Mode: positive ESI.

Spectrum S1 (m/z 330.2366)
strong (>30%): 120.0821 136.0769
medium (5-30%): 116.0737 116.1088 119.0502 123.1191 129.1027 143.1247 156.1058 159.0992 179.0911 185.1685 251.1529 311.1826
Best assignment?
Small ions: 120.0821 C8H10N+. Formula: undetermined. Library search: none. Retention time: 156 s.

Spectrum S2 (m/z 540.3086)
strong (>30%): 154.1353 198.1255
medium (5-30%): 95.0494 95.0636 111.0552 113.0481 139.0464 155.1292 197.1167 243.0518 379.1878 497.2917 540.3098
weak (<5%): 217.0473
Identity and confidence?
Small ions: 155.1292 C7H15N4+, 111.0552 C5H7N2O+. Formula: undetermined. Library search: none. Retention time: 287 s.

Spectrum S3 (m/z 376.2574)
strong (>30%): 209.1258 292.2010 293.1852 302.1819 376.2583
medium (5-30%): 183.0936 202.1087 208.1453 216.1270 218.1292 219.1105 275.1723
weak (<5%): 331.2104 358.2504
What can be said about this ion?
Composition C21H34N3O3+; not identified further. A better scan would help confirm this. Retention time: 316 s.

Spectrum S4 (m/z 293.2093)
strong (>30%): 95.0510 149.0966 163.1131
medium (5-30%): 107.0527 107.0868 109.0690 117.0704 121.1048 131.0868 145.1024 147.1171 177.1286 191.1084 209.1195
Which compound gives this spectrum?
Composition C18H29O3+; not identified further. Retention time: 413 s.
Annotated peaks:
191.1084 C12H15O2+ (C6H14O lost)
177.1286 C12H17O+ (C6H12O2 lost)
163.1131 C11H15O+ (C7H14O2 lost)
149.0966 C10H13O+ (C8H16O2 lost)
147.1171 C11H15+ (C7H14O3 lost)
145.1024 C11H13+ (C7H16O3 lost)
131.0868 C10H11+ (C8H18O3 lost)
117.0704 C9H9+ (C9H20O3 lost)
107.0868 C8H11+ (C10H18O3 lost)

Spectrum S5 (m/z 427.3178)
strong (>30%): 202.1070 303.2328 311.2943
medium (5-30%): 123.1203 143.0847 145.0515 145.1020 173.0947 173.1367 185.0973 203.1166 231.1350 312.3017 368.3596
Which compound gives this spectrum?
Ion formula probably C28H43O3+. A better scan would help confirm this. Much of the strong signal is not assigned to this ion. Retention time: 414 s.

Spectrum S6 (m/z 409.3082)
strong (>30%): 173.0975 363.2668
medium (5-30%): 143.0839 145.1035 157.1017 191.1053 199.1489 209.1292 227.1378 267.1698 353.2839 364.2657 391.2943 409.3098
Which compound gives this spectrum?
Neutral losses: C2H6O to 363.2668. Small ions: 157.1017 C12H13+. Ranked ion formulas (unconfirmed): C23H41N2O4+ (54% of fragment height). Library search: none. Retention time: 426 s.

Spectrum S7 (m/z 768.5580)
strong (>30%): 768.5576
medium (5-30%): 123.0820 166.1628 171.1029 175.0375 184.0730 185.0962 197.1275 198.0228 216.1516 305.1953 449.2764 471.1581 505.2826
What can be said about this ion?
Small ions: 171.1029 C9H15O3+. Formula: undetermined. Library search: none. Retention time: 485 s.

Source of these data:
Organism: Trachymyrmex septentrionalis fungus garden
Mass spectrometer: maXis
Method: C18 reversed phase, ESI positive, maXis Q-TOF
Material: fungus garden
Extract: dichloromethane:methanol 2:1
Data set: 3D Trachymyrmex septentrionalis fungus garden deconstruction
